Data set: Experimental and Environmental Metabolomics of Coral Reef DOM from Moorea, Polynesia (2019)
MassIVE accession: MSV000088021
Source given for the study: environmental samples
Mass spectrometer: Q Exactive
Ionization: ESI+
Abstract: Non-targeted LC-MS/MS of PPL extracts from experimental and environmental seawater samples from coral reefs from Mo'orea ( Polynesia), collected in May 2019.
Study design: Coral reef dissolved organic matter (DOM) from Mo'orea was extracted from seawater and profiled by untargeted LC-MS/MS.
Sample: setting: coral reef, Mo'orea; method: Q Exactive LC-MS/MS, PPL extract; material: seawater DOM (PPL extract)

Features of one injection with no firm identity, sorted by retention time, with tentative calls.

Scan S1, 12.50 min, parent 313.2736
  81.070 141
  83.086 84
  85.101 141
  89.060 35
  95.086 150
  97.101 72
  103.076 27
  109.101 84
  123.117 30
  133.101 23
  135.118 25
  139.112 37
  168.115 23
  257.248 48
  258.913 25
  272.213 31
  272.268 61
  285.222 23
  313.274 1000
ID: Probably MG 16:0, C19H38O4, as [M+H-H2O]+.
Fragment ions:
  81.070 C6H9+
  83.086 C6H11+
  85.101 C6H13+
  95.086 C7H11+
  97.101 C7H13+
  103.076 C5H11O2+
  109.101 C8H13+
  123.117 C9H15+
  133.101 C10H13+
  135.118 C10H15+
  139.112 C9H15O+
  257.248 C16H33O2+ loss of C3H4O
  313.274 C19H37O3+ (precursor)

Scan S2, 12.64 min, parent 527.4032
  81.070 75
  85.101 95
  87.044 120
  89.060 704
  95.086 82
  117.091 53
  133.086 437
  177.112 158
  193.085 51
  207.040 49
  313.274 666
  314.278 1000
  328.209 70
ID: Fragments with one fitting formula: 133.086 C6H13O3+, 117.091 C6H13O2+, 95.086 C7H11+, 89.060 C4H9O2+, 87.044 C4H7O2+, 85.101 C6H13+, 81.070 C6H9+. Commonly read as 133.086 (polyethylene glycol unit), 89.060 (polyethylene glycol unit), though other structures fit.

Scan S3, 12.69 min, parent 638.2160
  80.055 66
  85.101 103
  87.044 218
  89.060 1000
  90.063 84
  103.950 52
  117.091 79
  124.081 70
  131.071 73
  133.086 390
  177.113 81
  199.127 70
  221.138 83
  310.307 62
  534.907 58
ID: Fragments with one fitting formula: 133.086 C6H13O3+, 117.091 C6H13O2+, 89.060 C4H9O2+, 87.044 C4H7O2+, 85.101 C6H13+. Commonly read as 133.086 (polyethylene glycol unit), 89.060 (polyethylene glycol unit), though other structures fit.

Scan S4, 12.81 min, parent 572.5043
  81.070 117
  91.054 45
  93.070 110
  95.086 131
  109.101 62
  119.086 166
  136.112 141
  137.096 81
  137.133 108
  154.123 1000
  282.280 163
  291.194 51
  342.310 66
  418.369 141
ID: Ion formula probably C37H66NO3+.
Fragment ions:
  81.070 C6H9+
  91.054 C7H7+
  93.070 C7H9+
  95.086 C7H11+
  109.101 C8H13+
  119.086 C9H11+
  136.112 C9H14N+
  137.096 C9H13O+
  137.133 C10H17+
  154.123 C9H16NO+
  282.280 C18H36NO+
  418.369 C27H48NO2+

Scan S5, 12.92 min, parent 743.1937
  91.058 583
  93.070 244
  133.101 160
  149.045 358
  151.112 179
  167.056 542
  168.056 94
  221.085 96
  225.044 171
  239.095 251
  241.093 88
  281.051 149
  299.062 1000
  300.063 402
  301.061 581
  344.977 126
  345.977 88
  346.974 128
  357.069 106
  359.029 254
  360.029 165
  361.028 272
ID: Fragments with one fitting formula: 151.112 C10H15O+, 133.101 C10H13+, 93.070 C7H9+.
